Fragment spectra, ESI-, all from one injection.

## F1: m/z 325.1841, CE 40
peaks = [(116.929,7.2),(170.004,2.5),(183.012,100.0,"C8H7O3S-"),(184.019,2.9),(197.029,2.1),(325.185,81.5,"C18H29O3S- (precursor)")]
Assignment: [M-H]- of C18H30O3S; a weak lead is 4-dodecan-6-ylbenzenesulfonic acid, CCCCCCC(CCCCC)c1ccc(S(=O)(=O)O)cc1 or something close to it. Likely class: Benzene and substituted derivatives. RT 14.3 min.
Structure candidates for C18H30O3S [M-H]-, most likely first: 30% 4-dodecan-3-ylbenzenesulfonic acid, CCCCCCCCCC(CC)c1ccc(S(=O)(=O)O)cc1; 9% 4-dodecan-2-ylbenzenesulfonic acid, CCCCCCCCCCC(C)c1ccc(S(=O)(=O)O)cc1; 3% 4-dodecan-6-ylbenzenesulfonic acid, CCCCCCC(CCCCC)c1ccc(S(=O)(=O)O)cc1; 3% 4-(4,6,8-trimethylnonan-3-yl)benzenesulfonic acid, CCC(c1ccc(S(=O)(=O)O)cc1)C(C)CC(C)CC(C)C; 55% something else

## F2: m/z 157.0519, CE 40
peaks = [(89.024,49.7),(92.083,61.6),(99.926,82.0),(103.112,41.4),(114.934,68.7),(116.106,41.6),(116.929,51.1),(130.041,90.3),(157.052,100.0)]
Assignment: Best ion formula, uncertain: C8H5N4-. Some main peaks are unassigned, so the spectrum may be mixed. RT 14.3 min.

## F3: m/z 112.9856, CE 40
peaks = [(68.995,100.0,"CF3- loss of CO2"),(112.986,4.0,"C2F3O2- (precursor)")]
Assignment: Likely Trifluoroacetic acid, O=C(O)C(F)(F)F (C2HF3O2, [M-H]-). Likely class: Carboxylic acids and derivatives. RT 14.3 min.
Structure candidates for C2HF3O2 [M-H]-, most likely first: 81% Trifluoroacetic acid, O=C(O)C(F)(F)F; 19% something else

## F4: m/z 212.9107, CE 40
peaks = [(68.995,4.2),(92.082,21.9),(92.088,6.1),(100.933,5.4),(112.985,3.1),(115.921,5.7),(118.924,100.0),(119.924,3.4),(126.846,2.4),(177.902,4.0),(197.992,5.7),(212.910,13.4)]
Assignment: Reads as inorganic or metal-containing ion. RT 14.3 min.

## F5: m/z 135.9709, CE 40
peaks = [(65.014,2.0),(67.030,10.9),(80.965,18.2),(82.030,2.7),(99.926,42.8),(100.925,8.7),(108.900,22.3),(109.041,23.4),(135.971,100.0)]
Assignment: Likely formula C2H3NO4S ([M-H]-, ion C2H2NO4S-). The spectrum may be mixed. RT 14.4 min.

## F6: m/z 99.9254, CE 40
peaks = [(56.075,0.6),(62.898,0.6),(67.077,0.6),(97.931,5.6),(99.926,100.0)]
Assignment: Reads as inorganic or metal-containing ion. RT 14.4 min.

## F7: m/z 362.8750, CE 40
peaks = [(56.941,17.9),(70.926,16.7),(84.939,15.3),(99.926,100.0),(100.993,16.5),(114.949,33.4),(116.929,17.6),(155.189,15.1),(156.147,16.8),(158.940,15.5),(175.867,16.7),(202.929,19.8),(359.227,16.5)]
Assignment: Reads as inorganic or metal-containing ion. RT 14.4 min.

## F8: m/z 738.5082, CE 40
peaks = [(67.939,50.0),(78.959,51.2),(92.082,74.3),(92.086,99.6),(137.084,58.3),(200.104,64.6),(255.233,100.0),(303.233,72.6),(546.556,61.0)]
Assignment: Probably PE 36:4, C41H74NO8P, as [M-H]-. RT 14.4 min.

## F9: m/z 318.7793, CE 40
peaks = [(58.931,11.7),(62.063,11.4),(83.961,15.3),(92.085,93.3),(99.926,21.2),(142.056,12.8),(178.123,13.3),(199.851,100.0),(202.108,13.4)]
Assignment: Reads as inorganic or metal-containing ion. A better scan would help confirm this. RT 14.4 min.

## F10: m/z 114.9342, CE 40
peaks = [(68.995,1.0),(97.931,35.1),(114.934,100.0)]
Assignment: Reads as inorganic or metal-containing ion. A better scan would help confirm this. RT 14.4 min.

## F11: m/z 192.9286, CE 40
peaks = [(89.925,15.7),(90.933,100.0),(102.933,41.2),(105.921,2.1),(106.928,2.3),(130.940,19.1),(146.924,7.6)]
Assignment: Reads as inorganic or metal-containing ion. RT 14.4 min.

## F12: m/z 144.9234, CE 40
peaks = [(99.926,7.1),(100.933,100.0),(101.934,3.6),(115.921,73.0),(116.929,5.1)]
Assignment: Reads as inorganic or metal-containing ion. RT 14.4 min.

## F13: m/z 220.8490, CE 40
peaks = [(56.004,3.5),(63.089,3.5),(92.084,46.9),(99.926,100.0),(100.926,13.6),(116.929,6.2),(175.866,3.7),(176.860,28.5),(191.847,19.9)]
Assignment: Reads as inorganic or metal-containing ion. RT 14.4 min.

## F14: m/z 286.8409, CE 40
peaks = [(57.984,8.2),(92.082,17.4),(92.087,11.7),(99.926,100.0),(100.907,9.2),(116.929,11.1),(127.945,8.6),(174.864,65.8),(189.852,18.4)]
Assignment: Reads as inorganic or metal-containing ion. RT 14.5 min.

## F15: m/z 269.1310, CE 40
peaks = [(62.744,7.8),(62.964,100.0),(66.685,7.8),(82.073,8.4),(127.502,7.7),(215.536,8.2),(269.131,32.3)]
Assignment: Best ion formula, uncertain: C14H22O3P-. A better scan would help confirm this. RT 14.5 min.

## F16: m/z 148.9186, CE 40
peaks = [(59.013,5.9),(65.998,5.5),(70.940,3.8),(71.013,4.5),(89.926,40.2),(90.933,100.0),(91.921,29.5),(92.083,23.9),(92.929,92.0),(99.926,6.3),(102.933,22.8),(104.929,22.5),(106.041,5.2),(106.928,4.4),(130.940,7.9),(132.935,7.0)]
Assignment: Reads as inorganic or metal-containing ion. RT 14.5 min.

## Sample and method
Organism or sample type: Canis lupus familiaris
MS platform: Thermo Q Exactive Orbitrap
Sample: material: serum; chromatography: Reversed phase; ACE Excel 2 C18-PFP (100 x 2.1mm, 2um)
Study: Canine Diabetes - Preliminary Evaluation of Testing Methods
